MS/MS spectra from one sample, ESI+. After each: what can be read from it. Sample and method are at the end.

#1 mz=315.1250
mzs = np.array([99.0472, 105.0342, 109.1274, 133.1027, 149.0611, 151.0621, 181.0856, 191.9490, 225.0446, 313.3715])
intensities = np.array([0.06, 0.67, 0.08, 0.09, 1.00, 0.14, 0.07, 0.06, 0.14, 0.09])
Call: [M+H]+ of C18H18O5; best candidate, uncertain: Diethylene glycol dibenzoate, O=C(OCCOCCOC(=O)c1ccccc1)c1ccccc1. This scan alone may not settle the call. (p = 0.66). Retention 8.4 min.
Chance of each structure for C18H18O5 [M+H]+: Diethylene glycol dibenzoate, O=C(OCCOCCOC(=O)c1ccccc1)c1ccccc1 66% | 2-[2-(2-benzoyloxyethoxy)ethyl]benzoic acid, O=C(OCCOCCc1ccccc1C(=O)O)c1ccccc1 5% | none of these 29%
Fragment ions: 181.0856 C10H13O3+ loss of C8H6O2 | 149.0611 C9H9O2+ loss of C9H10O3 | 105.0342 C7H5O+

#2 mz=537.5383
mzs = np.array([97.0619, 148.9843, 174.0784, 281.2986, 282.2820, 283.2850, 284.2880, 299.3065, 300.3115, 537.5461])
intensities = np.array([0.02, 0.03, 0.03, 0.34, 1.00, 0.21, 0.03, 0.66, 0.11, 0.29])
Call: Ion formula probably C34H69N2O2+. This scan alone may not settle the call. Some main peaks are unassigned, so the spectrum may be mixed. Retention 8.5 min.

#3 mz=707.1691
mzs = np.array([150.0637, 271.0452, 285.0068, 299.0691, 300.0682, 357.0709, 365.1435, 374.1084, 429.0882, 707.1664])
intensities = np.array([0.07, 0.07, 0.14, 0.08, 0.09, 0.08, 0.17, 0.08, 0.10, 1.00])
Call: Unassigned. Retention 8.5 min.

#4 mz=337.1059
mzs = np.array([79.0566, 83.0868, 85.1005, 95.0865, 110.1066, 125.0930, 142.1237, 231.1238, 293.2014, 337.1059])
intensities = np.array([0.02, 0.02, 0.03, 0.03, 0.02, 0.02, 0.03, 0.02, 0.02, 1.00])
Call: Ion formula probably C18H18NaO5+. Retention 8.5 min.

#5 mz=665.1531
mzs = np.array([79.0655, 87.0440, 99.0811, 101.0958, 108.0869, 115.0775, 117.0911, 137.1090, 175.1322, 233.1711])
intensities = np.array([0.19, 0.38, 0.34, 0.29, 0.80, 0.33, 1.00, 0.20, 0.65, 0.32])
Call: Small ions: 117.0911 C6H13O2+, 99.0811 C6H11O+, 87.0440 C4H7O2+. Retention 8.6 min.

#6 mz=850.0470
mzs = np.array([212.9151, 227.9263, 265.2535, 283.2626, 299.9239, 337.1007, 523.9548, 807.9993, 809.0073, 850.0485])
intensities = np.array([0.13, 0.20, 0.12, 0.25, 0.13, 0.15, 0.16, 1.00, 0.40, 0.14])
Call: Precursor loses C3H6 to 807.9993. Retention 8.3 min.

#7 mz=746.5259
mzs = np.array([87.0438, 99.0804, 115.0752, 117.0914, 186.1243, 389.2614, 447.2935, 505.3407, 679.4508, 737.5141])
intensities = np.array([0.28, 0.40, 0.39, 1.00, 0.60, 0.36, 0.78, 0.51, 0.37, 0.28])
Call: Small ions: 117.0914 C6H13O2+, 87.0438 C4H7O2+. Retention 8.3 min.

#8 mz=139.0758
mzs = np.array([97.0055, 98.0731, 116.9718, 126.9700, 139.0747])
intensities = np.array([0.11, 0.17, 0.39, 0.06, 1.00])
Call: Ion formula probably C8H11O2+. Retention 8.6 min.

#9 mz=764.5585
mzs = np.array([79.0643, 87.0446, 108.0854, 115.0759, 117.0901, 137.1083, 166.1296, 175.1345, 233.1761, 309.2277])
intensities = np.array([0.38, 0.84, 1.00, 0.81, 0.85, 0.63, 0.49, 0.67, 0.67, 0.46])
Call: Ion formula probably C44H79NO7P+. This scan alone may not settle the call. Retention 8.4 min.

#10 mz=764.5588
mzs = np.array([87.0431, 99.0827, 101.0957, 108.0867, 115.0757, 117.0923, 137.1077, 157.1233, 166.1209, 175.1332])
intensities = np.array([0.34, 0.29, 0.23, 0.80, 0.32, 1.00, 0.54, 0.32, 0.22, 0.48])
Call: Ion formula probably C44H79NO7P+. This scan alone may not settle the call. Retention 8.5 min.

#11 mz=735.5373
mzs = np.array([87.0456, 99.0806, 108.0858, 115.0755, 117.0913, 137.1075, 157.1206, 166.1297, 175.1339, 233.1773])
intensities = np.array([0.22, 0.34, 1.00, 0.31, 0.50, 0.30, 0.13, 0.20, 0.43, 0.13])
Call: Small ions: 137.1075 C8H13N2+, 117.0913 C6H13O2+, 115.0755 C6H11O2+, 99.0806 C6H11O+. Retention 8.3 min.

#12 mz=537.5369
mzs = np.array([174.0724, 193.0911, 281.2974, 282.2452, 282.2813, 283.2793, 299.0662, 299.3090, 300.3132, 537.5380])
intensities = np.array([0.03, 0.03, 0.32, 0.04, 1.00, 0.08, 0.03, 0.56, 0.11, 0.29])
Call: Ion formula C34H69N2O2+; adduct and structure open. This scan alone may not settle the call. Retention 8.4 min.

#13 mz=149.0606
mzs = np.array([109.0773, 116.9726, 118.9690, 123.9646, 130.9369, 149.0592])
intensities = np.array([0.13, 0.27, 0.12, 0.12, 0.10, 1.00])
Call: Ion formula probably C9H9O2+. Retention 8.3 min.

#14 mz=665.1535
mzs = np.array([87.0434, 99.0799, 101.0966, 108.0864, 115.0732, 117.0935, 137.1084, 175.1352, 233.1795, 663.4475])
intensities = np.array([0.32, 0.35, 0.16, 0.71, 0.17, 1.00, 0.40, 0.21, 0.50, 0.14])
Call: Small ions: 137.1084 C8H13N2+, 101.0966 C6H13O+. Retention 8.5 min.

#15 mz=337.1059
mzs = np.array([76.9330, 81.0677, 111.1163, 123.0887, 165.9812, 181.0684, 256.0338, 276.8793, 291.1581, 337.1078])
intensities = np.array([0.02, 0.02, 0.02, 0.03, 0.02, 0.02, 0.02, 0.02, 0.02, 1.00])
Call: Ion formula probably C18H18NaO5+. This scan alone may not settle the call. Retention 8.5 min.

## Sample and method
Sample origin: Homo sapiens
Acquired on: maXis
Preparation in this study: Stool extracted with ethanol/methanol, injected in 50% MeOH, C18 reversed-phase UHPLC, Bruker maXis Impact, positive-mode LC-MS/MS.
Extract: ethanol extraction
Recent antibiotic use: <1 month
Material: stool
Study: CMI - UVA Fecal Metabolomics 10.11.2018
